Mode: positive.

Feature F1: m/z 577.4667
81.030:55 86.060:85 117.054:88 117.089:94 130.086:44 133.084:59 137.096:52[C9H13O+] 175.132:45 186.121:72 233.175:62[C12H25O4+] 339.327:999[C22H43O2+] 340.331:178 447.360:45 543.480:55 559.477:77 577.475:55
Which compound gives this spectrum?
Ion formula probably C32H65O8+. A better scan would help confirm this. (p = 0.79). Eluted at 8.7 min.

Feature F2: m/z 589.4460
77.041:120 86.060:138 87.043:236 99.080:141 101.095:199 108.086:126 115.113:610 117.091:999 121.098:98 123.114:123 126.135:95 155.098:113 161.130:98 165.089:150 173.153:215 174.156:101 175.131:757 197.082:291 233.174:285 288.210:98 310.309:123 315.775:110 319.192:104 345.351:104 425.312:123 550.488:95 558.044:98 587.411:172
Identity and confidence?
Ion formula probably C36H61O6+. A better scan would help confirm this. Eluted at 8.7 min.

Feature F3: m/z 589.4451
86.060:273 95.087:98 102.098:98 109.004:98 115.112:898[C7H15O+] 116.114:218 117.091:999[C6H13O2+] 118.093:134 145.122:126[C8H17O2+] 157.123:115[C9H17O2+] 166.128:106 173.154:611[C10H21O2+] 174.143:221 175.131:404 199.166:257 203.162:93 227.204:401 229.208:106 231.198:158 233.173:289[C12H25O4+] 291.217:202[C15H31O5+] 310.308:202 339.329:115 407.300:153 408.325:98 465.354:175[C28H49O5+ loss of C8H12O] 586.434:117 587.396:131
Identity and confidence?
Ion formula probably C36H61O6+. A better scan would help confirm this. (p = 0.84). Eluted at 8.7 min.

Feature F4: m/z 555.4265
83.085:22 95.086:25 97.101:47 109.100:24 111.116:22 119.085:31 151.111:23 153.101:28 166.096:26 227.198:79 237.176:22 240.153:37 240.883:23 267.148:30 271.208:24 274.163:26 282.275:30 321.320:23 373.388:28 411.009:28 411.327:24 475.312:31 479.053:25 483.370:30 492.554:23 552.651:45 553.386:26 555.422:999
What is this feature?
Ion formula probably C30H60NaO7+. A better scan would help confirm this. Eluted at 8.7 min.

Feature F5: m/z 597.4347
81.032:15[C3H6NaO+] 87.043:20[C4H7O2+] 115.111:12[C7H15O+] 117.090:26 135.120:6 173.153:20[C10H21O2+] 174.159:6 175.133:11[C9H19O3+] 185.133:5[C14H17+] 214.156:9 227.202:9[C14H27O2+] 231.192:11 233.179:8 311.295:10[C20H39O2+] 339.325:17[C22H43O2+] 340.324:7 397.269:6 578.474:5 595.417:7 597.434:999[C32H62NaO8+ precursor]
What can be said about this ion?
Ion formula probably C32H62NaO8+. Another ion of the same compound would help confirm this. (p = 0.72). Eluted at 8.7 min.

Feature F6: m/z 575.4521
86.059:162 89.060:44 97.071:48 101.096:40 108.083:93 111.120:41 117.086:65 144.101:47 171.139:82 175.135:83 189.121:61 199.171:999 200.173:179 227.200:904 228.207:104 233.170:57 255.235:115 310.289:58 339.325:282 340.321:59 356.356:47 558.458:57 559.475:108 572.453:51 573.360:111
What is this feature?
Ion formula probably C32H63O8+. A better scan would help confirm this. Eluted at 8.7 min.

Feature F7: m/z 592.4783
85.103:55 87.043:111 115.075:134[C6H11O2+] 115.110:300 116.069:70 116.088:74 117.091:530[C6H13O2+] 119.080:71 148.048:53 173.153:266[C10H21O2+] 175.135:212[C12H17N+•] 176.139:68 186.785:53 199.168:999[C12H23O2+] 200.171:86 227.200:854[C14H27O2+] 233.177:98 234.180:71 291.216:102[C15H31O5+] 310.311:104[C20H40NO+] 311.297:135 313.279:58 327.327:77[C21H43O2+] 339.335:180 575.445:50 590.516:53 590.730:76 592.480:447[C32H66NO8+ precursor]
What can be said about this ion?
Ion formula probably C32H66NO8+. A better scan would help confirm this. (p = 0.78). Eluted at 8.7 min.

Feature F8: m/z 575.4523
86.060:94 109.101:47[C8H13+] 117.057:43 117.090:255[C6H13O2+] 129.071:49 138.057:50 144.105:66 160.120:57 171.137:390[C10H19O2+] 175.132:59 181.132:49 199.170:901[C12H23O2+] 200.174:81 227.201:999[C14H27O2+] 228.205:216 229.206:74 233.173:56[C12H25O4+] 243.197:44[C14H27O3+] 255.232:296[C16H31O2+] 256.234:112 311.302:57 357.272:54 361.249:45 520.438:52 557.451:66 558.464:71 573.360:88 573.445:72
Which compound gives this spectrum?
Ion formula probably C32H63O8+. A better scan would help confirm this. (p = 0.82). Eluted at 8.7 min.

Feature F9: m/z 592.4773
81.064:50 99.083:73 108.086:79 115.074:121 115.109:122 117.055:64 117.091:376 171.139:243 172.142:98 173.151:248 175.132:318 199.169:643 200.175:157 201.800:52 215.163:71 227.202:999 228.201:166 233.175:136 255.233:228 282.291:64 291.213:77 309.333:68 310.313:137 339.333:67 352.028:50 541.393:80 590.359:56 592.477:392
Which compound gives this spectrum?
Ion formula probably C32H66NO8+. Another ion of the same compound would help confirm this. Eluted at 8.7 min.

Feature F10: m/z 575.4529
86.061:292 98.104:79 99.064:68 117.092:70 121.098:64 131.088:66 141.126:77 144.107:172 158.102:83 171.138:860[C10H19O2+] 172.140:220 175.131:118 187.148:83[C14H19+] 199.169:999[C12H23O2+] 200.171:147 227.203:846 228.202:178 255.232:864[C16H31O2+] 256.237:166 292.213:64 318.225:73 339.326:77[C22H43O2+] 508.346:70 557.457:99 559.488:77 572.462:66 573.389:147 573.438:79
Annotation?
Ion formula probably C32H63O8+. A better scan would help confirm this. (p = 0.82). Eluted at 8.7 min.

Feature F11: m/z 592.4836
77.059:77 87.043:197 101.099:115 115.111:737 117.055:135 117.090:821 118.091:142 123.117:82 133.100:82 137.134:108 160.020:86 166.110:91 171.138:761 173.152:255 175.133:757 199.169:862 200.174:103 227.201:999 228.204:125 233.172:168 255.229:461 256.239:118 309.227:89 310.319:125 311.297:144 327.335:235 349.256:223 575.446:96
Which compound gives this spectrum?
Low-mass fragments fit 171.138 C10H19O2+, 123.117 C9H15+, 117.055 C5H9O3+, 87.043 C4H7O2+, 77.059 C3H9O2+. Eluted at 8.8 min.

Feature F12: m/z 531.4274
101.096:69[C6H13O+] 108.086:86 109.101:109[C8H13+] 117.072:69 117.091:355[C6H13O2+] 122.989:74 133.092:103 137.105:86 138.041:86 159.134:74 171.137:352 175.127:386 175.156:74 194.991:72 199.170:621[C12H23O2+] 200.174:80 201.174:94 211.054:92 227.200:999[C14H27O2+] 228.203:186 233.168:129 249.062:72 253.212:86 255.233:238[C16H31O2+] 266.276:72 280.262:72 471.428:103 529.575:74
What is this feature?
Ion formula probably C30H59O7+. A better scan would help confirm this. (p = 0.89). Eluted at 8.8 min.

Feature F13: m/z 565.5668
87.045:54 146.114:50 175.137:54 223.252:54 273.186:88 281.295:147[C18H37N2+] 282.280:721[C18H36NO+] 283.281:356 299.305:162[C18H39N2O+] 300.307:56 309.323:141 310.198:63 310.310:999[C20H40NO+] 311.312:156 312.321:109 322.189:43 327.337:304[C20H43N2O+] 328.343:67 562.315:49 562.650:41 565.567:945[C36H73N2O2+ precursor]
Best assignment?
[M+H]+ of C36H72N2O2; probably N-[2-(hexadecanoylamino)ethyl]octadecanamide, CCCCCCCCCCCCCCCCCC(=O)NCCNC(=O)CCCCCCCCCCCCCCC or a near isomer. (p = 0.70). Eluted at 8.8 min.
Chance of each structure for C36H72N2O2 [M+H]+: N-[2-(hexadecanoylamino)ethyl]octadecanamide, CCCCCCCCCCCCCCCCCC(=O)NCCNC(=O)CCCCCCCCCCCCCCC (0.70); other (0.30)

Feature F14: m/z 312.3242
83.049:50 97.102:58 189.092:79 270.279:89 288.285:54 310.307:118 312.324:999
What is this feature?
Ion formula probably C20H42NO+. A better scan would help confirm this. Eluted at 8.9 min.

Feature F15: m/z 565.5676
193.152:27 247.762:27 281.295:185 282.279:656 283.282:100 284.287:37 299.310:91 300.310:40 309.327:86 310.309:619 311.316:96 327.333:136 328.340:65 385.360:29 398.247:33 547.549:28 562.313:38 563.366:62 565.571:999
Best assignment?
Ranked ion formulas (unconfirmed): C36H73N2O2+ (score 0.25, explains 40%). Eluted at 8.9 min.

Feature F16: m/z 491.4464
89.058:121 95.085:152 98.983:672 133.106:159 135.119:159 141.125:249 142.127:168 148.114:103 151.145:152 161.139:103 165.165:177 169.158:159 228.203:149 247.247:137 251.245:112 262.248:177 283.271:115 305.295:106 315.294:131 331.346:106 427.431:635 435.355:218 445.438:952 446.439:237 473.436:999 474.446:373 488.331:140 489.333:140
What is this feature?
Ion formula C32H59O3+; adduct and structure open. Some main peaks are unassigned, so the spectrum may be mixed. Eluted at 8.9 min.

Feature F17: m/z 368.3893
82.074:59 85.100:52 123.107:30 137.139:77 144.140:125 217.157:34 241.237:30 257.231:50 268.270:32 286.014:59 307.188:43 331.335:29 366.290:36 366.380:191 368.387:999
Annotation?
Ion formula probably C24H50NO+. A better scan would help confirm this. Eluted at 8.9 min.

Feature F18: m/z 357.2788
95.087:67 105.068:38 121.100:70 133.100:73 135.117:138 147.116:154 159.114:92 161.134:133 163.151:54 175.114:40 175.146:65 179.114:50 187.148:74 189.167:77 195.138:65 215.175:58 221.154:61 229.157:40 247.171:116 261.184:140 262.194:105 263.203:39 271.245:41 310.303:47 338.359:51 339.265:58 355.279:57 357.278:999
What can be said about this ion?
Ion formula C24H37O2+; adduct and structure open. Eluted at 8.9 min.

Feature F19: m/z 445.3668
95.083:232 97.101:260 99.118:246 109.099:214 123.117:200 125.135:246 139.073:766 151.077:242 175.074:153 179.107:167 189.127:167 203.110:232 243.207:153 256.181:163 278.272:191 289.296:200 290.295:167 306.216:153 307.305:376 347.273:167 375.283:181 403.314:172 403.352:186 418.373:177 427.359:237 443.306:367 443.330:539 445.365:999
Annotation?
Ion formula probably C29H49O3+. Eluted at 9.0 min.

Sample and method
Source: Homo sapiens
Acquired on: maXis impact HD
Study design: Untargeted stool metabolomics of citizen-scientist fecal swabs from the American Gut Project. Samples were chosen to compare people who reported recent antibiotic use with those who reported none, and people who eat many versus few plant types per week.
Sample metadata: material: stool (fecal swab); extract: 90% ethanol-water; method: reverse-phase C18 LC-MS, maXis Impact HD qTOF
Data set: American Gut Phase 1 - Metabolomics
